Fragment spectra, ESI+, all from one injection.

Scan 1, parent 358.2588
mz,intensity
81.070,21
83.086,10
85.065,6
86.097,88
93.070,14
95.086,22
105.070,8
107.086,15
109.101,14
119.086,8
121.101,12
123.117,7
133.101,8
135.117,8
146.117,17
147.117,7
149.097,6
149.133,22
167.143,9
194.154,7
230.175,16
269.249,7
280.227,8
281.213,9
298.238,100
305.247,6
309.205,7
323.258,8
C19H36NO5+; most likely C19H35NO5 as [M+H]+. No structure assigned. Likely class: Carboxylic acids and derivatives. RT 10.3 min.
Annotated peaks: m/z 309.205 C18H29O4+ (loss of CH7NO) | m/z 298.238 C17H32NO3+ (loss of C2H4O2) | m/z 280.227 C17H30NO2+ (loss of C2H6O3) | m/z 230.175 C12H24NO3+ | m/z 194.154 C12H20NO+ | m/z 167.143 C11H19O+ | m/z 149.133 C11H17+ | m/z 149.097 C10H13O+ | m/z 147.117 C11H15+ | m/z 146.117 C7H16NO2+ | m/z 135.117 C10H15+ | m/z 123.117 C9H15+ | m/z 119.086 C9H11+ | m/z 109.101 C8H13+ | m/z 107.086 C8H11+ | m/z 105.070 C8H9+ | m/z 95.086 C7H11+ | m/z 93.070 C7H9+ | m/z 86.097 C5H12N+ | m/z 85.065 C5H9O+ | m/z 83.086 C6H11+ | m/z 81.070 C6H9+

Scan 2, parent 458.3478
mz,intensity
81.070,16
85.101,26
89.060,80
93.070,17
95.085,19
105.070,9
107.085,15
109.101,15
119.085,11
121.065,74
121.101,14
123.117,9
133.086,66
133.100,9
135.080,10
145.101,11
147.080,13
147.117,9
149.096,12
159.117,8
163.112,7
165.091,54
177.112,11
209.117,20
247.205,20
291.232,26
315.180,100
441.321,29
[M+NH4]+ of C25H44O6; a weak lead is CCCCCCCCCc1ccc(OCCOCCOCCOCCOCCO)cc1 or something close to it. Likely class: Benzene and substituted derivatives. RT 10.7 min.
Chance of each structure for C25H44O6 [M+NH4]+: CCCCCCC(C)(C)c1ccc(OCCOCCOCCOCCOCCO)cc1, p=28% | CCCCCCCCCc1ccc(OCCOCCOCCOCCOCCO)cc1, p=14% | not listed, p=58%
Annotated peaks: m/z 441.321 C25H45O6+ (loss of NH3) | m/z 315.180 C16H27O6+ | m/z 247.205 C17H27O+ | m/z 209.117 C12H17O3+ | m/z 165.091 C10H13O2+ | m/z 163.112 C11H15O+ | m/z 159.117 C12H15+ | m/z 149.096 C10H13O+ | m/z 147.117 C11H15+ | m/z 147.080 C10H11O+ | m/z 123.117 C9H15+ | m/z 121.065 C8H9O+ | m/z 119.085 C9H11+ | m/z 109.101 C8H13+ | m/z 107.085 C8H11+ | m/z 105.070 C8H9+ | m/z 95.085 C7H11+ | m/z 93.070 C7H9+ | m/z 85.101 C6H13+ | m/z 81.070 C6H9+

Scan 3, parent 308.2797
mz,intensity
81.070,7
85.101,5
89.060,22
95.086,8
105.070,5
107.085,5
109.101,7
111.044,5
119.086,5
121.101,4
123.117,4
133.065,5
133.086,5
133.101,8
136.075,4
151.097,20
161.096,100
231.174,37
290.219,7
Best ion formula, uncertain: C16H38NO4+. RT 10.4 min.

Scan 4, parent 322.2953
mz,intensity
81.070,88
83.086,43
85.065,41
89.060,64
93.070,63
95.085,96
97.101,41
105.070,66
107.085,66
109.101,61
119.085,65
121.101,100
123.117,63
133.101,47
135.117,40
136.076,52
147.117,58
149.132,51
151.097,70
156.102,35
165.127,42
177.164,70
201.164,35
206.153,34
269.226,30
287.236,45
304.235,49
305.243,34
C17H40NO4+; most likely C17H36O4 as [M+NH4]+. No structure assigned. Likely class: Organooxygen compounds. A better scan would help confirm this. RT 10.7 min.
Chance of each structure for C17H36O4 [M+NH4]+: 2-[2-(2-undecoxyethoxy)ethoxy]ethanol, CCCCCCCCCCCOCCOCCOCCO, p=42% | not listed, p=58%
Annotated peaks: m/z 177.164 C13H21+ | m/z 165.127 C11H17O+ | m/z 151.097 C6H15O4+ | m/z 149.132 C11H17+ | m/z 147.117 C11H15+ | m/z 135.117 C10H15+ | m/z 123.117 C9H15+ | m/z 119.085 C9H11+ | m/z 109.101 C8H13+ | m/z 107.085 C8H11+ | m/z 105.070 C8H9+ | m/z 97.101 C7H13+ | m/z 95.085 C7H11+ | m/z 93.070 C7H9+ | m/z 85.065 C5H9O+ | m/z 83.086 C6H11+ | m/z 81.070 C6H9+

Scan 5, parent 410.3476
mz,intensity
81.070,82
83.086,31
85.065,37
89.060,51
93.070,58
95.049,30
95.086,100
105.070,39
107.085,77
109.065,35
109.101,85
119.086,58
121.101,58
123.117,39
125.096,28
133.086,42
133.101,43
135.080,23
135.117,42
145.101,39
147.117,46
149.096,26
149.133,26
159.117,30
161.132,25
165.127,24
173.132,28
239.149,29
[M+NH4]+ of C21H44O6; a weak lead is 2-[2-[2-[2-(2-undecoxyethoxy)ethoxy]ethoxy]ethoxy]ethanol, CCCCCCCCCCCOCCOCCOCCOCCOCCO or something close to it. Likely class: Organooxygen compounds. A better scan would help confirm this. RT 10.7 min.
Chance of each structure for C21H44O6 [M+NH4]+: 2-[2-[2-[2-(2-undecoxyethoxy)ethoxy]ethoxy]ethoxy]ethanol, CCCCCCCCCCCOCCOCCOCCOCCOCCO, p=60% | CC(C)CCCCCCCCOCCOCCOCCOCCOCCO, p=4% | not listed, p=36%
Annotated peaks: m/z 239.149 C10H23O6+ | m/z 173.132 C13H17+ | m/z 165.127 C11H17O+ | m/z 161.132 C12H17+ | m/z 159.117 C12H15+ | m/z 149.133 C11H17+ | m/z 149.096 C10H13O+ | m/z 147.117 C11H15+ | m/z 135.117 C10H15+ | m/z 125.096 C8H13O+ | m/z 123.117 C9H15+ | m/z 119.086 C9H11+ | m/z 109.101 C8H13+ | m/z 109.065 C7H9O+ | m/z 107.085 C8H11+ | m/z 105.070 C8H9+ | m/z 95.086 C7H11+ | m/z 95.049 C6H7O+ | m/z 93.070 C7H9+ | m/z 85.065 C5H9O+ | m/z 83.086 C6H11+ | m/z 81.070 C6H9+

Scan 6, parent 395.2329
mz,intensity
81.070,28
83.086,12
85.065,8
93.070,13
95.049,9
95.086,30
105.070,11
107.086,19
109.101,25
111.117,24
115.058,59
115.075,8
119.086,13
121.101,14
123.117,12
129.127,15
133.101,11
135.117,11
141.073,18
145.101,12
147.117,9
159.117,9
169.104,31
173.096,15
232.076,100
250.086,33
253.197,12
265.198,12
Composition C24H31N2O3+; not identified further. Likely class: Benzene and substituted derivatives. A better scan would help confirm this. RT 10.2 min.
Annotated peaks: m/z 250.086 C16H12NO2+ | m/z 173.096 C12H13O+ | m/z 159.117 C12H15+ | m/z 147.117 C11H15+ | m/z 135.117 C10H15+ | m/z 129.127 C8H17O+ | m/z 123.117 C9H15+ | m/z 119.086 C9H11+ | m/z 115.075 C6H11O2+ | m/z 111.117 C8H15+ | m/z 109.101 C8H13+ | m/z 107.086 C8H11+ | m/z 105.070 C8H9+ | m/z 95.086 C7H11+ | m/z 95.049 C6H7O+ | m/z 93.070 C7H9+ | m/z 85.065 C5H9O+ | m/z 83.086 C6H11+ | m/z 81.070 C6H9+

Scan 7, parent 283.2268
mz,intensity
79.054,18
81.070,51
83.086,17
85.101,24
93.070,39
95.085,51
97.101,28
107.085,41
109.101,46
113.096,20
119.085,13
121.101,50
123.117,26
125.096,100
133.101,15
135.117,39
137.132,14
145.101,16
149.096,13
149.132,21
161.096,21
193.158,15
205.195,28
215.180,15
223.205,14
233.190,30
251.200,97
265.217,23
Tentatively the lipid FA 16:2;O methyl ester (C17H30O3, [M+H]+). RT 10.8 min.
Annotated peaks: m/z 265.217 C17H29O2+ (loss of H2O) | m/z 251.200 C16H27O2+ (loss of CH4O) | m/z 233.190 C16H25O+ (loss of CH6O2) | m/z 223.205 C15H27O+ (loss of C2H4O2) | m/z 215.180 C16H23+ (loss of CH8O3) | m/z 205.195 C15H25+ (loss of C2H6O3) | m/z 193.158 C13H21O+ (loss of C4H10O2) | m/z 149.132 C11H17+ | m/z 149.096 C10H13O+ | m/z 137.132 C10H17+ | m/z 135.117 C10H15+ | m/z 125.096 C8H13O+ | m/z 123.117 C9H15+ | m/z 119.085 C9H11+ | m/z 113.096 C7H13O+ | m/z 109.101 C8H13+ | m/z 107.085 C8H11+ | m/z 97.101 C7H13+ | m/z 95.085 C7H11+ | m/z 93.070 C7H9+ | m/z 85.101 C6H13+ | m/z 83.086 C6H11+ | m/z 81.070 C6H9+ | m/z 79.054 C6H7+

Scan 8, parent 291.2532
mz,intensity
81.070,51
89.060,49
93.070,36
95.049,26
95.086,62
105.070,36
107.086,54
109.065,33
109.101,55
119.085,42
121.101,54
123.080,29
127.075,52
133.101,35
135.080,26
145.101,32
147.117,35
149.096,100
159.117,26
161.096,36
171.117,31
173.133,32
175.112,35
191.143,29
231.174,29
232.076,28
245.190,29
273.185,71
C16H35O4+; most likely C16H34O4 as [M+H]+. No structure assigned. A better scan would help confirm this. RT 10.4 min.
Chance of each structure for C16H34O4 [M+H]+: 2-[2-(2-decoxyethoxy)ethoxy]ethanol, CCCCCCCCCCOCCOCCOCCO, p=31% | 2-[2-[2-(3-methylnonoxy)ethoxy]ethoxy]ethanol, CCCCCCC(C)CCOCCOCCOCCO, p=3% | 2-[2-[2-(7-methylnonoxy)ethoxy]ethoxy]ethanol, CCC(C)CCCCCCOCCOCCOCCO, p=3% | not listed, p=63%
Annotated peaks: m/z 147.117 C11H15+ | m/z 127.075 C7H11O2+ | m/z 119.085 C9H11+ | m/z 109.101 C8H13+ | m/z 109.065 C7H9O+ | m/z 107.086 C8H11+ | m/z 105.070 C8H9+ | m/z 95.086 C7H11+ | m/z 95.049 C6H7O+ | m/z 93.070 C7H9+ | m/z 81.070 C6H9+

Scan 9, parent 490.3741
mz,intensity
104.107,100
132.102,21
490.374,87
Likely LDGCC 16:0, CCCCCCCCCCCCCCCC(=O)OCC(O)COC(OCC[N+](C)(C)C)C(=O)[O-] or a close isomer (C26H51NO7, [M+H]+). RT 10.3 min.
Chance of each structure for C26H51NO7 [M+H]+: LDGCC 16:0, CCCCCCCCCCCCCCCC(=O)OCC(O)COC(OCC[N+](C)(C)C)C(=O)[O-], p=84% | not listed, p=16%
Annotated peaks: m/z 490.374 precursor | m/z 132.102 C6H14NO2+ | m/z 104.107 C5H14NO+

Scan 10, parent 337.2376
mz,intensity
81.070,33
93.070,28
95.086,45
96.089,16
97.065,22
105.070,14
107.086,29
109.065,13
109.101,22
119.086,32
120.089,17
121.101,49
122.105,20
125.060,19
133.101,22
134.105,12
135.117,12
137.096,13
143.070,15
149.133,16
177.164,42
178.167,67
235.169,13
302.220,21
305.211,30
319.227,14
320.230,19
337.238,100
C20H33O4+; most likely C20H32O4 as [M+H]+. No structure assigned. RT 10.5 min.
Annotated peaks: m/z 337.238 precursor | m/z 319.227 C20H31O3+ (loss of H2O) | m/z 305.211 C19H29O3+ (loss of CH4O) | m/z 235.169 C15H23O2+ | m/z 177.164 C13H21+ | m/z 149.133 C11H17+ | m/z 143.070 C7H11O3+ | m/z 137.096 C9H13O+ | m/z 135.117 C10H15+ | m/z 125.060 C7H9O2+ | m/z 119.086 C9H11+ | m/z 109.101 C8H13+ | m/z 109.065 C7H9O+ | m/z 107.086 C8H11+ | m/z 105.070 C8H9+ | m/z 97.065 C6H9O+ | m/z 95.086 C7H11+ | m/z 93.070 C7H9+ | m/z 81.070 C6H9+

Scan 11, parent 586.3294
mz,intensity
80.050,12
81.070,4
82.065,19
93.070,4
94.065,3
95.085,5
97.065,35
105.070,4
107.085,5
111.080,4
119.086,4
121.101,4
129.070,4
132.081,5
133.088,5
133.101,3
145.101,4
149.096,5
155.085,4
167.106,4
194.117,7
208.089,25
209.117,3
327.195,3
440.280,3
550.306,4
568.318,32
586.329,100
Precursor loses H2O to 568.318. Formula candidates: C33H49NO6P+ 0.83. Assuming C33H49NO6P+: assigned ions: 568.318 C33H47NO5P+, 550.306 C33H45NO4P+, 327.195 C21H27O3+, 209.117 C12H17O3+, 194.117 C11H16NO2+, 167.106 C10H15O2+, 155.085 C12H11+, 149.096 C10H13O+, 132.081 C9H10N+, 129.070 C10H9+, 119.086 C9H11+, 111.080 C7H11O+, 107.085 C8H11+, 105.070 C8H9+, 97.065 C6H9O+, 95.085 C7H11+, 94.065 C6H8N+, 93.070 C7H9+, 82.065 C5H8N+, 81.070 C6H9+, 80.050 C5H6N+. RT 10.7 min.

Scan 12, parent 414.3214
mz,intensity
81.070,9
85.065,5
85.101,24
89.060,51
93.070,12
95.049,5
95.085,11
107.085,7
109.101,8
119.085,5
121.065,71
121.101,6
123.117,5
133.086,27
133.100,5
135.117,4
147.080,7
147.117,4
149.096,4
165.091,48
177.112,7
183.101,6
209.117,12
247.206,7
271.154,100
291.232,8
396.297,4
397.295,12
C23H44NO5+; most likely C23H40O5 as [M+NH4]+. No structure assigned. RT 10.7 min.
Chance of each structure for C23H40O5 [M+NH4]+: CCCCCCC(C)(C)c1ccc(OCCOCCOCCOCCO)cc1, p=30% | not listed, p=70%
Annotated peaks: m/z 397.295 C23H41O5+ (loss of NH3) | m/z 271.154 C14H23O5+ | m/z 209.117 C12H17O3+ | m/z 183.101 C10H15O3+ | m/z 165.091 C10H13O2+ | m/z 149.096 C10H13O+ | m/z 147.117 C11H15+ | m/z 147.080 C10H11O+ | m/z 135.117 C10H15+ | m/z 123.117 C9H15+ | m/z 121.065 C8H9O+ | m/z 119.085 C9H11+ | m/z 109.101 C8H13+ | m/z 107.085 C8H11+ | m/z 95.085 C7H11+ | m/z 95.049 C6H7O+ | m/z 93.070 C7H9+ | m/z 85.101 C6H13+ | m/z 85.065 C5H9O+ | m/z 81.070 C6H9+

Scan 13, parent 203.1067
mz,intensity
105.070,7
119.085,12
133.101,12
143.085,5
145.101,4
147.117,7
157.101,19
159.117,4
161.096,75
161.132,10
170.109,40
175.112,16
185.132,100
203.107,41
Composition C13H15O2+; not identified further. RT 10.4 min.

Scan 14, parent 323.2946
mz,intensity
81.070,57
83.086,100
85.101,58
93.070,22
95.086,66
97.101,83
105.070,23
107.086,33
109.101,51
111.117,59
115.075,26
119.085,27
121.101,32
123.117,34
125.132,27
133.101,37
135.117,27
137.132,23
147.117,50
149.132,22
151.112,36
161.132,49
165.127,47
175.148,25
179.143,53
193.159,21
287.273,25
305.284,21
Tentatively the lipid FA 18:2 ester of propanol (C21H38O2, [M+H]+). RT 10.8 min.
Annotated peaks: m/z 305.284 C21H37O+ (loss of H2O) | m/z 287.273 C21H35+ (loss of 2 H2O) | m/z 193.159 C13H21O+ | m/z 179.143 C12H19O+ | m/z 175.148 C13H19+ | m/z 165.127 C11H17O+ | m/z 161.132 C12H17+ | m/z 151.112 C10H15O+ | m/z 149.132 C11H17+ | m/z 147.117 C11H15+ | m/z 137.132 C10H17+ | m/z 135.117 C10H15+ | m/z 125.132 C9H17+ | m/z 123.117 C9H15+ | m/z 119.085 C9H11+ | m/z 115.075 C6H11O2+ | m/z 111.117 C8H15+ | m/z 109.101 C8H13+ | m/z 107.086 C8H11+ | m/z 105.070 C8H9+ | m/z 97.101 C7H13+ | m/z 95.086 C7H11+ | m/z 93.070 C7H9+ | m/z 85.101 C6H13+ | m/z 83.086 C6H11+ | m/z 81.070 C6H9+

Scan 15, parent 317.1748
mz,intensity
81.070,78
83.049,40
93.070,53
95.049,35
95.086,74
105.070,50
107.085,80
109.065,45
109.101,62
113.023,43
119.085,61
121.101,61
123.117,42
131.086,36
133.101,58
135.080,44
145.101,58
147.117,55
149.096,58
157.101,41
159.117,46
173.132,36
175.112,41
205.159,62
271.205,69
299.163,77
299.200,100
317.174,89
Composition C19H25O4+; not identified further. RT 10.2 min.
Annotated peaks: m/z 317.174 precursor | m/z 299.163 C19H23O3+ (loss of H2O) | m/z 205.159 C14H21O+ | m/z 175.112 C12H15O+ | m/z 173.132 C13H17+ | m/z 159.117 C12H15+ | m/z 157.101 C12H13+ | m/z 149.096 C10H13O+ | m/z 147.117 C11H15+ | m/z 131.086 C10H11+ | m/z 123.117 C9H15+ | m/z 119.085 C9H11+ | m/z 113.023 C5H5O3+ | m/z 109.101 C8H13+ | m/z 109.065 C7H9O+ | m/z 107.085 C8H11+ | m/z 105.070 C8H9+ | m/z 95.086 C7H11+ | m/z 95.049 C6H7O+ | m/z 93.070 C7H9+ | m/z 83.049 C5H7O+ | m/z 81.070 C6H9+

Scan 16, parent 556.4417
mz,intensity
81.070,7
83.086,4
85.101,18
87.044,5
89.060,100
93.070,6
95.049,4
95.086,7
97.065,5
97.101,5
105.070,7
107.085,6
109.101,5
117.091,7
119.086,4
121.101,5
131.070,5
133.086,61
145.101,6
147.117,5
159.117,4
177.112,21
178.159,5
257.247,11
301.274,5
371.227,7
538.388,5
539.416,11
[M+NH4]+ of C28H58O9; a weak lead is Octaethylene glycol monododecyl ether, CCCCCCCCCCCCOCCOCCOCCOCCOCCOCCOCCOCCO or something close to it. Likely class: Organooxygen compounds. RT 10.9 min.
Chance of each structure for C28H58O9 [M+NH4]+: Octaethylene glycol monododecyl ether, CCCCCCCCCCCCOCCOCCOCCOCCOCCOCCOCCOCCO, p=39% | not listed, p=61%
Annotated peaks: m/z 539.416 C28H59O9+ (loss of NH3) | m/z 371.227 C16H35O9+ | m/z 301.274 C18H37O3+ | m/z 257.247 C16H33O2+ | m/z 178.159 C12H20N+ | m/z 177.112 C8H17O4+ | m/z 159.117 C12H15+ | m/z 147.117 C11H15+ | m/z 131.070 C6H11O3+ | m/z 119.086 C9H11+ | m/z 117.091 C6H13O2+ | m/z 109.101 C8H13+ | m/z 107.085 C8H11+ | m/z 105.070 C8H9+ | m/z 97.101 C7H13+ | m/z 97.065 C6H9O+ | m/z 95.086 C7H11+ | m/z 95.049 C6H7O+ | m/z 93.070 C7H9+ | m/z 89.060 C4H9O2+ | m/z 87.044 C4H7O2+ | m/z 85.101 C6H13+ | m/z 83.086 C6H11+ | m/z 81.070 C6H9+

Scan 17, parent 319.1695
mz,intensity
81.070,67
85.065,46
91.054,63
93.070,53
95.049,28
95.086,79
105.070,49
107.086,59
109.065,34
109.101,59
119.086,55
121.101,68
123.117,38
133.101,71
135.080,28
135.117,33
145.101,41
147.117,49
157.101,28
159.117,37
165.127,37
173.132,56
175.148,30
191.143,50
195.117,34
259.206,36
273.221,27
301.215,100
Small ions: 173.132 C13H17+, 165.127 C11H17O+, 159.117 C12H15+, 157.101 C12H13+, 147.117 C11H15+, 135.117 C10H15+, 123.117 C9H15+, 119.086 C9H11+, 109.101 C8H13+, 109.065 C7H9O+, 107.086 C8H11+, 105.070 C8H9+, 95.086 C7H11+, 95.049 C6H7O+, 93.070 C7H9+, 91.054 C7H7+, 85.065 C5H9O+, 81.070 C6H9+. RT 10.4 min.

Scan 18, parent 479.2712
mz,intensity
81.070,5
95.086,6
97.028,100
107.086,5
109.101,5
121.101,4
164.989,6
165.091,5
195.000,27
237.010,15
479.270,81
Small ions: 97.028 C5H5O2+, 95.086 C7H11+, 81.070 C6H9+. Formula candidates: C20H39N4O9+ 0.42. RT 10.5 min.

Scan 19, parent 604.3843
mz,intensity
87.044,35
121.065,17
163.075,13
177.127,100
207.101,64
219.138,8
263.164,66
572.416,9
Likely Cc1cc(CCC(=O)OCCOCCOCCOC(=O)CCc2cc(C)c(O)c(C(C)(C)C)c2)cc(C(C)(C)C)c1O (C34H50O8, [M+NH4]+). Likely class: Benzene and substituted derivatives. RT 10.7 min.
Chance of each structure for C34H50O8 [M+NH4]+: Cc1cc(CCC(=O)OCCOCCOCCOC(=O)CCc2cc(C)c(O)c(C(C)(C)C)c2)cc(C(C)(C)C)c1O, p=84% | not listed, p=16%
Annotated peaks: m/z 263.164 C16H23O3+ from *CCOC(=O)CCc1cc(C)c(O)c(C(C)(C)C)c1 | m/z 219.138 C14H19O2+ from *C(=O)CCc1cc(C)c(O)c(C(C)(C)C)c1 | m/z 207.101 C12H15O3+ | m/z 177.127 C12H17O+ from *Cc1cc(C)c(O)c(C(C)(C)C)c1 | m/z 163.075 C10H11O2+ | m/z 121.065 C8H9O+ | m/z 87.044 C4H7O2+

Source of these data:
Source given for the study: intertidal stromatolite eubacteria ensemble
Acquired on: Q Exactive
Sample: extract: methanol (100%); setting: stromatolite barrage pool; method: C18 reverse phase, positive ESI, Q Exactive; material: pool water (dissolved organic matter); site: S7
Project: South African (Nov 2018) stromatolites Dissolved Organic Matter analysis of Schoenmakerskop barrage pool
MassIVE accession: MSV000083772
